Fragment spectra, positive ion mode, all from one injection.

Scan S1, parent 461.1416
54.9274 6
203.0304 6
205.0475 10 C9H10NaO4+
207.9470 7
211.8586 6
222.0615 6
254.0162 6
431.1330 15 C20H24NaO9+ loss of CH2O
461.1425 100 C21H26NaO10+ precursor
Likely formula C21H26O10 ([M+Na]+, ion C21H26NaO10+). This scan alone may not settle the call. Estimated probability 0.91. Retention 2.3 min.

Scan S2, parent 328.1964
73.0287 66 C3H5O2+
89.0598 100 C4H9O2+ (*CCOCCO)
133.0860 54 C6H13O3+ (*CCOCCOCCO)
177.1123 19 C8H17O4+ (*CCOCCOCCOCCO)
195.1230 4 C8H19O5+
205.1062 4
283.1753 47 C12H27O7+ loss of CH3NO
311.1696 8 C13H27O8+ loss of NH3
[M+NH4]+ of C13H26O8, probably O=COCCOCCOCCOCCOCCOCCO. Estimated probability 0.75. Retention 2.2 min.
Possible structures for C13H26O8 [M+NH4]+ (probability): O=COCCOCCOCCOCCOCCOCCO: 75% | none of these: 25%

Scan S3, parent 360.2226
87.0442 100 C4H7O2+
89.0597 11 C4H9O2+
95.0495 5 C6H7O+
113.0596 7 C6H9O2+
117.0906 4 C6H13O2+
131.0703 31 C6H11O3+
133.0864 5 C6H13O3+
158.1202 3
175.0966 4 C8H15O4+
177.1121 3
219.1235 8
307.1745 7 C14H27O7+ loss of 2 H2O + NH3
Best ion formula, uncertain: C14H34NO9+. This ion alone may not settle the call. Estimated probability 0.70. Retention 1.9 min.

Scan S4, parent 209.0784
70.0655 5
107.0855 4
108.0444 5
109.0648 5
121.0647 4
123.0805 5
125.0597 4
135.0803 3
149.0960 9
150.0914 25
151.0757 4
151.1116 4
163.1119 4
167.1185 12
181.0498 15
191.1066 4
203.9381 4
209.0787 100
By mass alone: 125.0597 C7H9O2+, 123.0805 C8H11O+, 109.0648 C7H9O+, 107.0855 C8H11+, 70.0655 C4H8N+. Often a marker: 70.0655 (proline immonium); isomers are possible. Retention 2.2 min.

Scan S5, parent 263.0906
54.9663 4
64.8870 4
68.0944 5
81.0336 31 C5H5O+
87.0442 5 C4H7O2+
93.8735 5
117.1245 5
138.8799 5
181.0863 6 C10H13O3+ loss of C4H2O2
220.0721 6
235.0959 7 C13H15O4+ loss of CO
248.0670 6
263.0906 100 C14H15O5+ precursor
Best ion formula, uncertain: C14H15O5+. This scan alone may not settle the call. Estimated probability 0.72. Retention 2.0 min.

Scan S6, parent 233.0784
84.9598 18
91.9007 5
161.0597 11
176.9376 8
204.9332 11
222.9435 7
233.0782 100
Reads as inorganic or metal-containing ion. This scan alone may not settle the call. Estimated probability 0.78. Retention 2.0 min.

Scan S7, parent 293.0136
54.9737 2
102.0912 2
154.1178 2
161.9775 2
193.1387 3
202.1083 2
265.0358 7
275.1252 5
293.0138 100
The ion is C9H10N4NaO2S2+. This ion alone may not settle the call. Retention 2.2 min.

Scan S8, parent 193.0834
91.0540 11 C7H7+
93.0699 14 C7H9+
99.0442 8 C5H7O2+ loss of C4H7NaO
105.0700 11 C8H9+ loss of CH5NaO3
107.0857 11 C8H11+ loss of CH3NaO3
109.0649 7 C7H9O+ loss of C2H5NaO2
133.0650 6 C9H9O+ loss of H5NaO2
133.1012 45
135.0804 60 C9H11O+ loss of H3NaO2
137.0597 7 C8H9O2+ loss of CH5NaO
147.0804 9
147.1172 11
151.1117 12
163.0754 12
165.1276 16
175.0758 7
175.1120 17
193.0841 100 C9H14NaO3+ precursor
Likely formula C9H14O3 ([M+Na]+, ion C9H14NaO3+). Estimated probability 0.71. Retention 2.1 min.

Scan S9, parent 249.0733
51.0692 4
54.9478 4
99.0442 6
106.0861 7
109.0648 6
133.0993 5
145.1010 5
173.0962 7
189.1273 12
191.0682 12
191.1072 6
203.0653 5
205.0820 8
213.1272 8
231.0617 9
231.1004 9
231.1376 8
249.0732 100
The ion is C11H14NaO5+. This ion alone may not settle the call. Retention 2.2 min.

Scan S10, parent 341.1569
73.9829 6
73.9879 5
87.0442 16 C4H7O2+
89.0598 23 C4H9O2+
103.0391 32 C4H7O3+
131.0704 7 C6H11O3+
133.0858 10 C6H13O3+
281.1038 7
299.0559 7
323.1470 9 C15H24NaO6+ loss of H2O
341.1562 100 C15H26NaO7+ precursor
Best ion formula, uncertain: C15H26NaO7+. This ion alone may not settle the call. Estimated probability 0.59. Retention 2.2 min.

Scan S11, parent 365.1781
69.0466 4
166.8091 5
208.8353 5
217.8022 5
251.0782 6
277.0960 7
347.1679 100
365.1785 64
Precursor loses H2O to 347.1679. Ranked ion formulas (unconfirmed): C20H29O4S+ (42% of fragment height). Retention 2.1 min.

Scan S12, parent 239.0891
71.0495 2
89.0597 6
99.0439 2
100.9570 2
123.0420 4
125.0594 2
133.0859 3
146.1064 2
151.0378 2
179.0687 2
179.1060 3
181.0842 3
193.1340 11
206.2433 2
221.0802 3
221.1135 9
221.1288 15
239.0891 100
The ion is C10H16NaO5+. This scan alone may not settle the call. Retention 1.9 min.

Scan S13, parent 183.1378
71.0495 72 C4H7O+
73.0651 50 C4H9O+
81.0701 42 C6H9+
93.0700 29 C7H9+ loss of C4H10O2
95.0856 33 C7H11+ loss of C4H8O2
97.0649 85 C6H9O+ loss of C5H10O
99.0442 42 C5H7O2+ loss of C6H12
99.0805 70 C6H11O+ loss of C5H8O
105.0700 35 C8H9+ loss of C3H10O2
111.0803 27 C7H11O+ loss of C4H8O
123.0806 37 C8H11O+ loss of C3H8O
133.0649 36
137.0598 100
137.0960 27 C9H13O+ loss of C2H6O
161.0648 37
165.0913 28
165.1277 23 C11H17O+ loss of H2O
183.1378 76 C11H19O2+ precursor
Likely formula C11H18O2 ([M+H]+, ion C11H19O2+). Estimated probability 0.81. Retention 2.1 min.

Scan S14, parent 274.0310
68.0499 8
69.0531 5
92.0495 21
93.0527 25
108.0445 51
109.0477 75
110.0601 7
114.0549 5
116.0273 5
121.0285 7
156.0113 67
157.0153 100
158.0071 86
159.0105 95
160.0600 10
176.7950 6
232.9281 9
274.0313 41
By mass alone: 114.0549 C5H8NO2+, 108.0445 C6H6NO+, 92.0495 C6H6N+, 68.0499 C4H6N+. Retention 2.3 min.

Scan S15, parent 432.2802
73.0288 8 C3H5O2+
87.0442 100 C4H7O2+
89.0597 12 C4H9O2+ (*CCOCCO)
94.9714 4
95.0489 4 C6H7O+
113.0596 11 C6H9O2+
131.0705 22 C6H11O3+
133.0860 16 C6H13O3+ (*CCOCCOCCO)
163.1532 4
175.0965 18 C8H15O4+
242.2998 4
245.1389 4
245.8131 4
297.8517 4
306.1759 4
351.2010 14 C16H31O8+ loss of C2H11NO2
367.2353 4
432.2785 5 C18H42NO10+ precursor
[M+NH4]+ of C18H38O10, probably Nonaethylene glycol, OCCOCCOCCOCCOCCOCCOCCOCCOCCO. Class: Organooxygen compounds. Estimated probability 0.77. Retention 2.2 min.
Possible structures for C18H38O10 [M+NH4]+ (probability): Nonaethylene glycol, OCCOCCOCCOCCOCCOCCOCCOCCOCCO: 77% | none of these: 23%

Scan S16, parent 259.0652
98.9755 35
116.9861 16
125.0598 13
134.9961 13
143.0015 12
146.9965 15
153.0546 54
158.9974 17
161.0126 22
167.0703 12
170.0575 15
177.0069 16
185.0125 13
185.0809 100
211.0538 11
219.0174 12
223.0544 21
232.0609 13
By mass alone: 153.0546 C8H9O3+, 125.0598 C7H9O2+. Retention 2.0 min.

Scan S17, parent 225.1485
71.0495 19 C4H7O+
95.0492 100 C6H7O+
97.1012 15 C7H13+
99.0442 34 C5H7O2+
109.0649 29 C7H9O+
111.0805 21 C7H11O+
119.0854 20 C9H11+
121.1013 24 C9H13+
123.0804 42 C8H11O+
137.0961 27 C9H13O+ loss of C4H8O2
139.0755 68 C8H11O2+ loss of C5H10O
149.0961 37 C10H13O+ loss of C3H8O2
151.1119 16 C10H15O+ loss of C3H6O2
167.0702 17 C9H11O3+ loss of C4H10
167.1069 16 C10H15O2+ loss of C3H6O
179.1423 19 C12H19O+ loss of CH2O2
207.1361 25
207.1500 45
Likely formula C13H20O3 ([M+H]+, ion C13H21O3+). Estimated probability 0.75. Retention 2.3 min.

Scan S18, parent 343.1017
85.0286 6 C4H5O2+
140.0474 9
155.0705 8 C8H11O3+
181.0497 100 C9H9O4+
233.8216 6
Tentatively COc1cc(C(=O)OCC2OC(O)C(O)C(O)C2O)cc(OC)c1O or a related isomer (C15H20O10, [M+H-H2O]+). This scan alone may not settle the call. Estimated probability 0.56. Retention 1.9 min.
Possible structures for C15H20O10 [M+H-H2O]+ (probability): COc1cc(C(=O)OCC2OC(O)C(O)C(O)C2O)cc(OC)c1O: 56% | Benzoic acid + 1O, 2MeO, O-Hex, COc1cc(C(=O)OC2OC(CO)C(O)C(O)C2O)cc(OC)c1O: 3% | none of these: 41%

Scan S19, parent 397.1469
55.0349 2
185.0429 4 C6H10NaO5+
218.8658 3
234.0855 15 C11H15NaO4+•
235.0945 16 C11H16NaO4+
247.9630 3
364.1747 3
397.1466 100 C17H26NaO9+ precursor
Tentatively Dihydrosyringin, COc1cc(CCCO)cc(OC)c1OC1OC(CO)C(O)C(O)C1O or a related isomer (C17H26O9, [M+Na]+). Class: Organooxygen compounds. Estimated probability 0.51. Retention 2.0 min.
Possible structures for C17H26O9 [M+Na]+ (probability): Dihydrosyringin, COc1cc(CCCO)cc(OC)c1OC1OC(CO)C(O)C(O)C1O: 51% | none of these: 49%

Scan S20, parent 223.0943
56.9652 5
95.0492 7 C6H7O+
99.0443 24 C5H7O2+
107.0856 6 C8H11+
109.0647 7 C7H9O+
123.0438 6 C7H7O2+
123.0806 15 C8H11O+
135.0807 6 C9H11O+ loss of CH5NaO3
163.1122 9
165.0910 18 C10H13O2+ loss of H3NaO2
177.0902 6
187.1120 5
205.0853 6
205.1228 9
212.0384 5
223.0944 100 C10H16NaO4+ precursor
Likely formula C10H16O4 ([M+Na]+, ion C10H16NaO4+). Estimated probability 0.74. Retention 1.9 min.

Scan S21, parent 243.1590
79.0544 14 C6H7+
81.0701 17 C6H9+
84.9599 13
95.0493 57 C6H7O+
95.0854 26 C7H11+
99.0442 22 C5H7O2+
105.0699 15 C8H9+
107.0855 14 C8H11+
109.0650 16 C7H9O+
114.0913 47
123.0804 100 C8H11O+
125.0963 51 C8H13O+
141.0913 18 C8H13O2+
149.0965 25 C10H13O+ loss of C3H10O3
151.0753 30
153.0908 31 C9H13O2+ loss of C4H10O2
187.0967 15 C9H15O4+ loss of C4H8
207.1382 38 C13H19O2+ loss of 2 H2O
Likely formula C13H22O4 ([M+H]+, ion C13H23O4+). Estimated probability 0.86. Retention 2.3 min.

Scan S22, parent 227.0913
55.0184 5 C3H3O+
73.0287 44 C3H5O2+
123.0441 10 C7H7O2+
140.0468 43 C7H8O3+•
155.0703 89 C8H11O3+ (*c1cc(OC)c(O)c(OC)c1)
167.0703 4
173.0808 4 C8H13O4+ loss of C3H2O
181.0496 100 C9H9O4+ loss of C2H6O
209.0810 27 C11H13O4+ loss of H2O
227.0911 29 C11H15O5+ precursor
[M+H]+ of C11H14O5, probably COc1cc(C(=O)CCO)cc(OC)c1O. Class: Organooxygen compounds. Estimated probability 0.73. Retention 2.2 min.
Possible structures for C11H14O5 [M+H]+ (probability): COc1cc(C(=O)CCO)cc(OC)c1O: 73% | none of these: 27%

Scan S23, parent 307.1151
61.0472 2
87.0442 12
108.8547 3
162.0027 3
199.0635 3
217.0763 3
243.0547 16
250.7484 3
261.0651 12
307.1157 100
Best ion formula, uncertain: C14H20NaO6+. This scan alone may not settle the call. Retention 2.2 min.

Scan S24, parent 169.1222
71.0495 20 C4H7O+ loss of C6H10O
81.0702 4
95.0855 5 C7H11+ loss of C3H6O2
97.0649 5 C6H9O+ loss of C4H8O
99.0441 100 C5H7O2+ loss of C5H10
109.0283 8
109.0648 7 C7H9O+ loss of C3H8O
111.0442 10 C6H7O2+ loss of C4H10
111.0804 5 C7H11O+ loss of C3H6O
123.0804 14 C8H11O+ loss of C2H6O
125.0598 8 C7H9O2+ loss of C3H8
141.0547 22
151.0754 8
169.1223 10 C10H17O2+ precursor
Likely formula C10H16O2 ([M+H]+, ion C10H17O2+). Estimated probability 0.86. Retention 2.0 min.

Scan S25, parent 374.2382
87.0442 100 C4H7O2+
89.0597 9 C4H9O2+
113.0599 6 C6H9O2+
131.0703 26 C6H11O3+
133.0862 3
175.0965 5 C8H15O4+
219.1230 11
307.1755 5 C14H27O7+ loss of CH9NO2
Best ion formula, uncertain: C15H36NO9+. Estimated probability 0.66. Retention 2.2 min.
Possible structures for C15H32O9 [M+NH4]+ (probability): COC(O)COCCOCCOCCOCCOCCOCCO: 41% | none of these: 59%

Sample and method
Sample origin: Homo sapiens
Mass spectrometer: Q Exactive
Study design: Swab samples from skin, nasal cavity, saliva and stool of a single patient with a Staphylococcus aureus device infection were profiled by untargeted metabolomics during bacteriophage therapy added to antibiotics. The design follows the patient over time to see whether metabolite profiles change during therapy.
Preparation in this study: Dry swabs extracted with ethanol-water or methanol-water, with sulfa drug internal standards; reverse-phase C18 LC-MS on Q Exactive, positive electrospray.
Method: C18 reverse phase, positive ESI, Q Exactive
Material: feces swab
Time: day 4
Treatment: bacteriophage therapy with antibiotics
Extract: ethanol-water (9:1)
Clinical group: Staphylococcus aureus device infection
Study: Bacteriophage
